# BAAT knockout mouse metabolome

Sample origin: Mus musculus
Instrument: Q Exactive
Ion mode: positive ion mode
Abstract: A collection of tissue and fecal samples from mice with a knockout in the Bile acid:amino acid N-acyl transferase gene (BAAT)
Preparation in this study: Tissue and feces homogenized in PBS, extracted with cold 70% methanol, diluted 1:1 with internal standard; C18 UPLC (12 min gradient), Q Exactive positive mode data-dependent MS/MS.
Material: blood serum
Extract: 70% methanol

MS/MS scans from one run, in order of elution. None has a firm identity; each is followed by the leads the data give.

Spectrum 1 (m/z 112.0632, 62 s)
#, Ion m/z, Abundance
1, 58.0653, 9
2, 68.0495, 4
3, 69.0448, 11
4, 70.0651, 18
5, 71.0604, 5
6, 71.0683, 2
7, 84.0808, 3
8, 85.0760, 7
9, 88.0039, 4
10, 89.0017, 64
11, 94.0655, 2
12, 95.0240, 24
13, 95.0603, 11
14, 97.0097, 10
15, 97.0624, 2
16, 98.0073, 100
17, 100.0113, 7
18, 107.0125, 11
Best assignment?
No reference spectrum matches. No formula scored well. Fragments with one fitting formula: 95.0603 C5H7N2+, 70.0651 C4H8N+, 69.0448 C3H5N2+, 58.0653 C3H8N+.

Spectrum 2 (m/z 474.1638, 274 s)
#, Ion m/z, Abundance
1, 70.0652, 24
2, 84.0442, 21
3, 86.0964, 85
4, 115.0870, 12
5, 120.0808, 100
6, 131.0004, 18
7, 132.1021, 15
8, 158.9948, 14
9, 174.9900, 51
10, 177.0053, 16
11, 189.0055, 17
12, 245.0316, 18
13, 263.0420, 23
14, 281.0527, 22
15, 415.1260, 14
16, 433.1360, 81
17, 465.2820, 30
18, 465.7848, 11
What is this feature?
Best ion formula, uncertain: C21H29KN3O7+. Estimated probability 0.54.
Assigned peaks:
  70.0652 C4H8N+
  84.0442 C4H6NO+
  86.0964 C5H12N+
  115.0870 C5H11N2O+
  131.0004 C5H4KN2+
  132.1021 C6H14NO2+
  158.9948 C6H4KN2O+
  174.9900 C6H4KN2O2+
  177.0053 C6H6KN2O2+
  189.0055 C7H6KN2O2+
  245.0316 C10H10KN2O3+
  263.0420 C10H12KN2O4+
  281.0527 C10H14KN2O5+
  415.1260 C19H24KN2O6+ (loss of C2H5NO)
  433.1360 C19H26KN2O7+ (loss of C2H3N)

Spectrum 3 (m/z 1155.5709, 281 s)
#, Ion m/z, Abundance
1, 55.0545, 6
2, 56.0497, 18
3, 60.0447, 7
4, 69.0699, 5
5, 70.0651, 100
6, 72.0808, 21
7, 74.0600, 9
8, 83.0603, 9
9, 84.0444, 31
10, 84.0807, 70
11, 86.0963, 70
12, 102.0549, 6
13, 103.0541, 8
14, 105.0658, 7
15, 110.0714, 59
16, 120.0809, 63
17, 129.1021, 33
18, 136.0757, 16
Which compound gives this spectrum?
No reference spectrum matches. No formula scored well. Fragments with one fitting formula: 136.0757 C8H10NO+, 129.1021 C6H13N2O+, 110.0714 C5H8N3+, 105.0658 C3H9N2O2+, 103.0541 C8H7+, 102.0549 C4H8NO2+, 86.0963 C5H12N+, 84.0807 C5H10N+, 84.0444 C4H6NO+, 83.0603 C4H7N2+, 74.0600 C3H8NO+, 72.0808 C4H10N+, 70.0651 C4H8N+, 69.0699 C5H9+, 60.0447 C2H6NO+, 56.0497 C3H6N+, 55.0545 C4H7+.

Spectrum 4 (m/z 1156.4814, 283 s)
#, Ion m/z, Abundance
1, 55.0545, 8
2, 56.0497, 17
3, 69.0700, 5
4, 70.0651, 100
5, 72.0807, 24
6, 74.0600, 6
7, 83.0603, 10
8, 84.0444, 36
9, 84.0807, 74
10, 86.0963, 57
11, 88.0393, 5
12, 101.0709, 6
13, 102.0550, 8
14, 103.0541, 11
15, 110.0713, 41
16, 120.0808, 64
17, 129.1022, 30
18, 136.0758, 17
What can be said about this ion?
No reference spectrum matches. No formula scored well. Fragments with one fitting formula: 136.0758 C8H10NO+, 129.1022 C6H13N2O+, 110.0713 C5H8N3+, 103.0541 C8H7+, 102.0550 C4H8NO2+, 101.0709 C4H9N2O+, 86.0963 C5H12N+, 84.0807 C5H10N+, 84.0444 C4H6NO+, 83.0603 C4H7N2+, 74.0600 C3H8NO+, 72.0807 C4H10N+, 70.0651 C4H8N+, 69.0700 C5H9+, 56.0497 C3H6N+, 55.0545 C4H7+.

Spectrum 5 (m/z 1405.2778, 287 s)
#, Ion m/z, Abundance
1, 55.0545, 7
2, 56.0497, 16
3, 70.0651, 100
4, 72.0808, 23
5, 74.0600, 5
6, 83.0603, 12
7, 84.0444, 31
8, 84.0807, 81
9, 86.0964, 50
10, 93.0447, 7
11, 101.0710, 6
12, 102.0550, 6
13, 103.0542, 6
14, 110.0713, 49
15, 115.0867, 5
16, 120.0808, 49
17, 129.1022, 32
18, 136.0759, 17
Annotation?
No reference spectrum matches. No formula scored well. Fragments with one fitting formula: 136.0759 C8H10NO+, 129.1022 C6H13N2O+, 110.0713 C5H8N3+, 103.0542 C8H7+, 102.0550 C4H8NO2+, 101.0710 C4H9N2O+, 93.0447 C5H5N2+, 86.0964 C5H12N+, 84.0807 C5H10N+, 84.0444 C4H6NO+, 83.0603 C4H7N2+, 72.0808 C4H10N+, 70.0651 C4H8N+, 56.0497 C3H6N+, 55.0545 C4H7+.

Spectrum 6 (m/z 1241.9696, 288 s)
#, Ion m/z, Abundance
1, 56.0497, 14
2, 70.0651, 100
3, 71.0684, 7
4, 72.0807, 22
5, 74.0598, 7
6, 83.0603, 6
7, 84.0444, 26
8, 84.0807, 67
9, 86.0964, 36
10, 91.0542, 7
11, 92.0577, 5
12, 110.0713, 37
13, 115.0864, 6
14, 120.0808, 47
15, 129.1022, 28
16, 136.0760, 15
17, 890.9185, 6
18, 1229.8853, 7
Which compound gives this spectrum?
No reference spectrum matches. No formula scored well. Fragments with one fitting formula: 136.0760 C8H10NO+, 129.1022 C6H13N2O+, 115.0864 C5H11N2O+, 110.0713 C5H8N3+, 91.0542 C7H7+, 86.0964 C5H12N+, 84.0807 C5H10N+, 84.0444 C4H6NO+, 83.0603 C4H7N2+, 74.0598 C3H8NO+, 72.0807 C4H10N+, 70.0651 C4H8N+, 56.0497 C3H6N+.

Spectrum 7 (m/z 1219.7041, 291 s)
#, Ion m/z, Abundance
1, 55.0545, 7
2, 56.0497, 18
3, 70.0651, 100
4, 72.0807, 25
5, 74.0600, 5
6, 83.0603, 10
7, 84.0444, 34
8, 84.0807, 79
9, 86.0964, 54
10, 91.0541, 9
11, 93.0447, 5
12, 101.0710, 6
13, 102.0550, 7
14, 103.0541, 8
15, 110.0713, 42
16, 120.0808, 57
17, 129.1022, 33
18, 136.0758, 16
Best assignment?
Best ion formula, uncertain: C56H95N14O16+. Estimated probability 0.54.
Assigned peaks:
  55.0545 C4H7+
  56.0497 C3H6N+
  70.0651 C4H8N+
  72.0807 C4H10N+
  74.0600 C3H8NO+
  83.0603 C4H7N2+
  84.0444 C4H6NO+
  84.0807 C5H10N+
  86.0964 C5H12N+
  91.0541 C7H7+
  93.0447 C5H5N2+
  101.0710 C4H9N2O+
  102.0550 C4H8NO2+
  103.0541 C8H7+
  110.0713 C5H8N3+
  129.1022 C6H13N2O+
  136.0758 C8H10NO+

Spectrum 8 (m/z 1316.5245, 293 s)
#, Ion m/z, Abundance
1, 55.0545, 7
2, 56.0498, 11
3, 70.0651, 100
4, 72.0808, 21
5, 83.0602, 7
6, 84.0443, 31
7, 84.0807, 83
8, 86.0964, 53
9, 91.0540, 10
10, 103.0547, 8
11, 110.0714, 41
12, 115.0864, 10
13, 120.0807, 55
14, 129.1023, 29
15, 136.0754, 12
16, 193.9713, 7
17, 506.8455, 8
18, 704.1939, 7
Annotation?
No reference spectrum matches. No formula scored well. Fragments with one fitting formula: 136.0754 C8H10NO+, 129.1023 C6H13N2O+, 115.0864 C5H11N2O+, 110.0714 C5H8N3+, 103.0547 C8H7+, 91.0540 C7H7+, 86.0964 C5H12N+, 84.0807 C5H10N+, 84.0443 C4H6NO+, 83.0602 C4H7N2+, 72.0808 C4H10N+, 70.0651 C4H8N+, 56.0498 C3H6N+, 55.0545 C4H7+.

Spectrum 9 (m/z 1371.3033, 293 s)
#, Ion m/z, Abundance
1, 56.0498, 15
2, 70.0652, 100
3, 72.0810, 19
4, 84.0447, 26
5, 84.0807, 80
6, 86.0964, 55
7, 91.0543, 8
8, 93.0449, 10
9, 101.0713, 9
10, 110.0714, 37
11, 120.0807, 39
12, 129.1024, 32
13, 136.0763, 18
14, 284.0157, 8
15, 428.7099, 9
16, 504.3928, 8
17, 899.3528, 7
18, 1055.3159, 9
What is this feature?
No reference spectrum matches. No formula scored well. Fragments with one fitting formula: 129.1024 C6H13N2O+, 110.0714 C5H8N3+, 101.0713 C4H9N2O+, 93.0449 C5H5N2+, 91.0543 C7H7+, 86.0964 C5H12N+, 84.0807 C5H10N+, 84.0447 C4H6NO+, 72.0810 C4H10N+, 70.0652 C4H8N+, 56.0498 C3H6N+.

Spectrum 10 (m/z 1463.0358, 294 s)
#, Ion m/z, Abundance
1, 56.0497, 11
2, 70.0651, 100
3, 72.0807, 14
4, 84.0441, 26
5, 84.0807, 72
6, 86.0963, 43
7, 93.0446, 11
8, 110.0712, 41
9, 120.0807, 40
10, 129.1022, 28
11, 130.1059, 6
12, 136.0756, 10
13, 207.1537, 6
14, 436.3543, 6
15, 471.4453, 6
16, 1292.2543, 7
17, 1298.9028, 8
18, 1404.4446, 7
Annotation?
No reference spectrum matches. No formula scored well. Fragments with one fitting formula: 136.0756 C8H10NO+, 129.1022 C6H13N2O+, 110.0712 C5H8N3+, 93.0446 C5H5N2+, 86.0963 C5H12N+, 84.0807 C5H10N+, 84.0441 C4H6NO+, 72.0807 C4H10N+, 70.0651 C4H8N+, 56.0497 C3H6N+.

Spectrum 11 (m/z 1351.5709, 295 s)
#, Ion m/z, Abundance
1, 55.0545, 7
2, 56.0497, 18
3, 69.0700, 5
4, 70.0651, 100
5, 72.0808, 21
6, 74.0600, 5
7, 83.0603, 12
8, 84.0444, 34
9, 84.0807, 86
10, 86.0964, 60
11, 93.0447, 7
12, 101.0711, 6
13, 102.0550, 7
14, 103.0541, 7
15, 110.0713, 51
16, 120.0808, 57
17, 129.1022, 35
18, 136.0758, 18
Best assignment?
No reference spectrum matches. No formula scored well. Fragments with one fitting formula: 136.0758 C8H10NO+, 129.1022 C6H13N2O+, 110.0713 C5H8N3+, 103.0541 C8H7+, 102.0550 C4H8NO2+, 101.0711 C4H9N2O+, 93.0447 C5H5N2+, 86.0964 C5H12N+, 84.0807 C5H10N+, 84.0444 C4H6NO+, 83.0603 C4H7N2+, 74.0600 C3H8NO+, 72.0808 C4H10N+, 70.0651 C4H8N+, 69.0700 C5H9+, 56.0497 C3H6N+, 55.0545 C4H7+.

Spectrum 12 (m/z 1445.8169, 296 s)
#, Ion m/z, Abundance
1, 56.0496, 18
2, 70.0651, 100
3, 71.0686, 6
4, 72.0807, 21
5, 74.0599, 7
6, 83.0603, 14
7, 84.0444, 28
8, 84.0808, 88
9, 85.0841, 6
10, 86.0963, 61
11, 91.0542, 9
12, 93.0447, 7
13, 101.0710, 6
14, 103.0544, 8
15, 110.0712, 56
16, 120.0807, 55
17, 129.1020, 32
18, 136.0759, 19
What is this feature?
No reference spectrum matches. No formula scored well. Fragments with one fitting formula: 136.0759 C8H10NO+, 129.1020 C6H13N2O+, 110.0712 C5H8N3+, 103.0544 C8H7+, 101.0710 C4H9N2O+, 93.0447 C5H5N2+, 91.0542 C7H7+, 86.0963 C5H12N+, 84.0808 C5H10N+, 84.0444 C4H6NO+, 83.0603 C4H7N2+, 74.0599 C3H8NO+, 72.0807 C4H10N+, 70.0651 C4H8N+, 56.0496 C3H6N+.

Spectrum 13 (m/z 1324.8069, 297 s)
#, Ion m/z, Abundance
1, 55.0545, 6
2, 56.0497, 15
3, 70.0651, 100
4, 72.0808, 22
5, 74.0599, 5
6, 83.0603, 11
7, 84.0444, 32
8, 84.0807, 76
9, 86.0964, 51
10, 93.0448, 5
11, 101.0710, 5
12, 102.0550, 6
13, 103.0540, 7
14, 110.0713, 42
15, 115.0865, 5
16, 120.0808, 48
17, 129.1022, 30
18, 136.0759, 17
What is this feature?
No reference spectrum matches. No formula scored well. Fragments with one fitting formula: 136.0759 C8H10NO+, 129.1022 C6H13N2O+, 115.0865 C5H11N2O+, 110.0713 C5H8N3+, 103.0540 C8H7+, 102.0550 C4H8NO2+, 101.0710 C4H9N2O+, 93.0448 C5H5N2+, 86.0964 C5H12N+, 84.0807 C5H10N+, 84.0444 C4H6NO+, 83.0603 C4H7N2+, 74.0599 C3H8NO+, 72.0808 C4H10N+, 70.0651 C4H8N+, 56.0497 C3H6N+, 55.0545 C4H7+.

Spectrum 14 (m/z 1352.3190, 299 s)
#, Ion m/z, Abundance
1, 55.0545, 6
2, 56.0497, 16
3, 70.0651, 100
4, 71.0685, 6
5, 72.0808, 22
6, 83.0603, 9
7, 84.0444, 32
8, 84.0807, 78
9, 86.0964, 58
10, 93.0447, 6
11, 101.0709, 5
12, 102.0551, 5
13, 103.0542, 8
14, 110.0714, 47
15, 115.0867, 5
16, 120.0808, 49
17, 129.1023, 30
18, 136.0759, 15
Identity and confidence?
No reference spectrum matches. No formula scored well. Fragments with one fitting formula: 136.0759 C8H10NO+, 129.1023 C6H13N2O+, 115.0867 C5H11N2O+, 110.0714 C5H8N3+, 103.0542 C8H7+, 102.0551 C4H8NO2+, 101.0709 C4H9N2O+, 93.0447 C5H5N2+, 86.0964 C5H12N+, 84.0807 C5H10N+, 84.0444 C4H6NO+, 83.0603 C4H7N2+, 72.0808 C4H10N+, 70.0651 C4H8N+, 56.0497 C3H6N+, 55.0545 C4H7+.

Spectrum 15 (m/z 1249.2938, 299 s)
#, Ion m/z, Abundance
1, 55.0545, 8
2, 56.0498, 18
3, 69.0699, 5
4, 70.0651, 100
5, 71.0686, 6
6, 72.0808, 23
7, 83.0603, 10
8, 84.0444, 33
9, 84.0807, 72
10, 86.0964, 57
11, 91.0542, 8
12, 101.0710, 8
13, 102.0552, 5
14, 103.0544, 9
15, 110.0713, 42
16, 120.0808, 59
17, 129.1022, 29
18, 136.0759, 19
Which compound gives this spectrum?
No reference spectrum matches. No formula scored well. Fragments with one fitting formula: 136.0759 C8H10NO+, 129.1022 C6H13N2O+, 110.0713 C5H8N3+, 103.0544 C8H7+, 101.0710 C4H9N2O+, 91.0542 C7H7+, 86.0964 C5H12N+, 84.0807 C5H10N+, 84.0444 C4H6NO+, 83.0603 C4H7N2+, 72.0808 C4H10N+, 70.0651 C4H8N+, 69.0699 C5H9+, 56.0498 C3H6N+, 55.0545 C4H7+.

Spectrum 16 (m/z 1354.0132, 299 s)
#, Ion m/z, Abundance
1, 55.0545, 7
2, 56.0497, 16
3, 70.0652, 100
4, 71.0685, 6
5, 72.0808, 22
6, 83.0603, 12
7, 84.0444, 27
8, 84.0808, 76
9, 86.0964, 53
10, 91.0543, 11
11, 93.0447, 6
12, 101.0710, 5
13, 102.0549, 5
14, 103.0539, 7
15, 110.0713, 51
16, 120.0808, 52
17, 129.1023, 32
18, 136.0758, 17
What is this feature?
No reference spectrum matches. No formula scored well. Fragments with one fitting formula: 136.0758 C8H10NO+, 129.1023 C6H13N2O+, 110.0713 C5H8N3+, 103.0539 C8H7+, 102.0549 C4H8NO2+, 93.0447 C5H5N2+, 91.0543 C7H7+, 86.0964 C5H12N+, 84.0808 C5H10N+, 84.0444 C4H6NO+, 83.0603 C4H7N2+, 72.0808 C4H10N+, 70.0652 C4H8N+, 56.0497 C3H6N+, 55.0545 C4H7+.

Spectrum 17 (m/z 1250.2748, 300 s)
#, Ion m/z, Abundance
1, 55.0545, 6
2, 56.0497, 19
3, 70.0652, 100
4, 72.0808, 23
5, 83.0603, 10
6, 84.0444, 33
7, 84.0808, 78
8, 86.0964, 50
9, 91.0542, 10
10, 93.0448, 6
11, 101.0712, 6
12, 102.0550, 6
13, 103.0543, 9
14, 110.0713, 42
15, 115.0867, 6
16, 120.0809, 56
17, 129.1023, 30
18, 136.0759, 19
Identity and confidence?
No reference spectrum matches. No formula scored well. Fragments with one fitting formula: 136.0759 C8H10NO+, 129.1023 C6H13N2O+, 115.0867 C5H11N2O+, 110.0713 C5H8N3+, 103.0543 C8H7+, 102.0550 C4H8NO2+, 101.0712 C4H9N2O+, 93.0448 C5H5N2+, 91.0542 C7H7+, 86.0964 C5H12N+, 84.0808 C5H10N+, 84.0444 C4H6NO+, 83.0603 C4H7N2+, 72.0808 C4H10N+, 70.0652 C4H8N+, 56.0497 C3H6N+, 55.0545 C4H7+.

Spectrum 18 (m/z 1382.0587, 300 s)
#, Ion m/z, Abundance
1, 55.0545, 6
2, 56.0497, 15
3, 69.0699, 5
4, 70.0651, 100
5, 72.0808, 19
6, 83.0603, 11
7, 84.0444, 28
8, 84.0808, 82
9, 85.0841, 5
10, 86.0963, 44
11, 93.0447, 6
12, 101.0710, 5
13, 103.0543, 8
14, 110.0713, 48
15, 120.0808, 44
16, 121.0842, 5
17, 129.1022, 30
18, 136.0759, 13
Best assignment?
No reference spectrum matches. No formula scored well. Fragments with one fitting formula: 136.0759 C8H10NO+, 129.1022 C6H13N2O+, 110.0713 C5H8N3+, 103.0543 C8H7+, 93.0447 C5H5N2+, 86.0963 C5H12N+, 84.0808 C5H10N+, 84.0444 C4H6NO+, 83.0603 C4H7N2+, 72.0808 C4H10N+, 70.0651 C4H8N+, 56.0497 C3H6N+, 55.0545 C4H7+.

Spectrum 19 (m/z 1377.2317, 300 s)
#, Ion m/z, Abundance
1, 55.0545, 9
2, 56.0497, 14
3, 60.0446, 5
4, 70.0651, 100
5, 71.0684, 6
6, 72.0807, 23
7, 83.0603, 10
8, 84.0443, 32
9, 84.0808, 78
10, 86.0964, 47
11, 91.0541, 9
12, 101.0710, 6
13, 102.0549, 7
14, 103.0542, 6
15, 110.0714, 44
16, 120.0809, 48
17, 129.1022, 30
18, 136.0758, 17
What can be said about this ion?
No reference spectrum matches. No formula scored well. Fragments with one fitting formula: 136.0758 C8H10NO+, 129.1022 C6H13N2O+, 110.0714 C5H8N3+, 103.0542 C8H7+, 102.0549 C4H8NO2+, 101.0710 C4H9N2O+, 91.0541 C7H7+, 86.0964 C5H12N+, 84.0808 C5H10N+, 84.0443 C4H6NO+, 83.0603 C4H7N2+, 72.0807 C4H10N+, 70.0651 C4H8N+, 60.0446 C2H6NO+, 56.0497 C3H6N+, 55.0545 C4H7+.

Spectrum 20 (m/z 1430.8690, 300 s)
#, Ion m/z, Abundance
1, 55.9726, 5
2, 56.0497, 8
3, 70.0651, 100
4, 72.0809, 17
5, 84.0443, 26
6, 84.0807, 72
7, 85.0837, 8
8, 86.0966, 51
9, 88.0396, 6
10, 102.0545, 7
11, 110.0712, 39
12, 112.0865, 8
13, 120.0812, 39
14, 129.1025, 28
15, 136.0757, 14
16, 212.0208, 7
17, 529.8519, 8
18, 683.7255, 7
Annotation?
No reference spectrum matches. No formula scored well. Fragments with one fitting formula: 136.0757 C8H10NO+, 129.1025 C6H13N2O+, 112.0865 C5H10N3+, 110.0712 C5H8N3+, 102.0545 C4H8NO2+, 88.0396 C3H6NO2+, 86.0966 C5H12N+, 84.0807 C5H10N+, 84.0443 C4H6NO+, 72.0809 C4H10N+, 70.0651 C4H8N+, 56.0497 C3H6N+.

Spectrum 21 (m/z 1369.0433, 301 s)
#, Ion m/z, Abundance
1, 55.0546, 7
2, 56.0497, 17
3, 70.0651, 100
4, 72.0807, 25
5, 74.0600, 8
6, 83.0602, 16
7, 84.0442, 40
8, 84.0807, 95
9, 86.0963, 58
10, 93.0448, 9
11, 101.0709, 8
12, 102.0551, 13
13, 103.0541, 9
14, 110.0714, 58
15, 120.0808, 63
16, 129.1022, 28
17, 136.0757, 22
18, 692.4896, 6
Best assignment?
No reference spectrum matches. No formula scored well. Fragments with one fitting formula: 136.0757 C8H10NO+, 129.1022 C6H13N2O+, 110.0714 C5H8N3+, 103.0541 C8H7+, 102.0551 C4H8NO2+, 101.0709 C4H9N2O+, 93.0448 C5H5N2+, 86.0963 C5H12N+, 84.0807 C5H10N+, 84.0442 C4H6NO+, 83.0602 C4H7N2+, 74.0600 C3H8NO+, 72.0807 C4H10N+, 70.0651 C4H8N+, 56.0497 C3H6N+, 55.0546 C4H7+.

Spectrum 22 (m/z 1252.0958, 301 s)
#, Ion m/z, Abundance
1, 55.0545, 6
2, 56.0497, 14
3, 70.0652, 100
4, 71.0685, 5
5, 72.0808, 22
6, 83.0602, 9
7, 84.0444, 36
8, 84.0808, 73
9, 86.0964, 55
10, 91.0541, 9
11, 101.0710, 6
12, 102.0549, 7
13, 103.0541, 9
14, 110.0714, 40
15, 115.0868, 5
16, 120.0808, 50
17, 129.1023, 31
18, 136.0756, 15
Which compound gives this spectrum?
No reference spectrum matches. No formula scored well. Fragments with one fitting formula: 136.0756 C8H10NO+, 129.1023 C6H13N2O+, 110.0714 C5H8N3+, 103.0541 C8H7+, 102.0549 C4H8NO2+, 101.0710 C4H9N2O+, 91.0541 C7H7+, 86.0964 C5H12N+, 84.0808 C5H10N+, 84.0444 C4H6NO+, 83.0602 C4H7N2+, 72.0808 C4H10N+, 70.0652 C4H8N+, 56.0497 C3H6N+, 55.0545 C4H7+.

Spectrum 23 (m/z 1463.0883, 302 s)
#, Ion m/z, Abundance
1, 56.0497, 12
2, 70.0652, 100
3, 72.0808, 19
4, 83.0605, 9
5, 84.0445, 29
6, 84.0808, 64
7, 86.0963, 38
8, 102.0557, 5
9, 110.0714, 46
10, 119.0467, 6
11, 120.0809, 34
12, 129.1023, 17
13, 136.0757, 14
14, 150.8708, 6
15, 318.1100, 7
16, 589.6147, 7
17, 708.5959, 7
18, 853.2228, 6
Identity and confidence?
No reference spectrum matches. No formula scored well. Fragments with one fitting formula: 136.0757 C8H10NO+, 129.1023 C6H13N2O+, 110.0714 C5H8N3+, 86.0963 C5H12N+, 84.0808 C5H10N+, 84.0445 C4H6NO+, 83.0605 C4H7N2+, 72.0808 C4H10N+, 70.0652 C4H8N+, 56.0497 C3H6N+.

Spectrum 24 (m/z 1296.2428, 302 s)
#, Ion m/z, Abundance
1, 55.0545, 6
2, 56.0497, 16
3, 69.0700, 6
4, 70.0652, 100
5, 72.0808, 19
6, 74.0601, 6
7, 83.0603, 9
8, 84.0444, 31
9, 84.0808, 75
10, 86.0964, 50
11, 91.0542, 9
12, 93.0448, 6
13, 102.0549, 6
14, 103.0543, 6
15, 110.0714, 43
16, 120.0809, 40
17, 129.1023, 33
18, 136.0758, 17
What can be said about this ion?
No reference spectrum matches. No formula scored well. Fragments with one fitting formula: 136.0758 C8H10NO+, 129.1023 C6H13N2O+, 110.0714 C5H8N3+, 103.0543 C8H7+, 102.0549 C4H8NO2+, 93.0448 C5H5N2+, 91.0542 C7H7+, 86.0964 C5H12N+, 84.0808 C5H10N+, 84.0444 C4H6NO+, 83.0603 C4H7N2+, 74.0601 C3H8NO+, 72.0808 C4H10N+, 70.0652 C4H8N+, 69.0700 C5H9+, 56.0497 C3H6N+, 55.0545 C4H7+.

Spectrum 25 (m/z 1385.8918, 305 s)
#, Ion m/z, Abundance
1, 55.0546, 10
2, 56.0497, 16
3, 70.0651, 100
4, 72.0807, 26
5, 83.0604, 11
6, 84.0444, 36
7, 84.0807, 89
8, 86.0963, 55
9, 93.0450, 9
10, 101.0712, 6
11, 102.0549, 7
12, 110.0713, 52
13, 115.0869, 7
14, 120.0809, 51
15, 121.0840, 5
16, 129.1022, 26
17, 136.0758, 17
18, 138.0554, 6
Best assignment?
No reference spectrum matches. No formula scored well. Fragments with one fitting formula: 138.0554 C7H8NO2+, 136.0758 C8H10NO+, 129.1022 C6H13N2O+, 115.0869 C5H11N2O+, 110.0713 C5H8N3+, 102.0549 C4H8NO2+, 101.0712 C4H9N2O+, 93.0450 C5H5N2+, 86.0963 C5H12N+, 84.0807 C5H10N+, 84.0444 C4H6NO+, 83.0604 C4H7N2+, 72.0807 C4H10N+, 70.0651 C4H8N+, 56.0497 C3H6N+, 55.0546 C4H7+.
